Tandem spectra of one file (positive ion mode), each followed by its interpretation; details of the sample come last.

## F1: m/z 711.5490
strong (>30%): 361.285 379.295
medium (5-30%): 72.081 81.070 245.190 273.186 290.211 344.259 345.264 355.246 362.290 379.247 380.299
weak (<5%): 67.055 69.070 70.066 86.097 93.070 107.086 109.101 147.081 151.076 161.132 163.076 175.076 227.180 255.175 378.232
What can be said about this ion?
Small ions: 81.070 C6H9+, 72.081 C4H10N+. Retention 4.0 min.

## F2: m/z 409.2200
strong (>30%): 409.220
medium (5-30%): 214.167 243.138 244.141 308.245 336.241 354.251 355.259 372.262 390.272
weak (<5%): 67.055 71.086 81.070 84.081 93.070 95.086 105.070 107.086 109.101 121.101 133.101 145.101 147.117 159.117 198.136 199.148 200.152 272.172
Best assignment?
Best ion formula, uncertain: C20H34NaO7+. Another ion of the same compound would help confirm this. Retention 4.0 min.

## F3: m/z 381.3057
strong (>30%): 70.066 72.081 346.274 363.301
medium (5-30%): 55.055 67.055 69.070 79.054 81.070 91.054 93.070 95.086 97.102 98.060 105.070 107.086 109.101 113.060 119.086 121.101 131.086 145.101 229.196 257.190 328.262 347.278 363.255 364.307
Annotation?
Small ions: 145.101 C11H13+, 131.086 C10H11+, 119.086 C9H11+, 109.101 C8H13+, 107.086 C8H11+, 105.070 C8H9+, 97.102 C7H13+, 95.086 C7H11+, 93.070 C7H9+, 91.054 C7H7+, 81.070 C6H9+, 79.054 C6H7+, 72.081 C4H10N+, 70.066 C4H8N+, 69.070 C5H9+, 67.055 C5H7+, 55.055 C4H7+. Commonly read as 70.066 (proline immonium), though other structures fit. Retention 4.1 min.

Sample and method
Organism or sample type: Mus musculus
Mass spectrometer: Q Exactive
Method: C18 UHPLC, Q Exactive, positive mode
Material: feces
Strain: C57BL/6N
Dataset: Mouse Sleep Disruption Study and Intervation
Tags: Sleep Disruption
MassIVE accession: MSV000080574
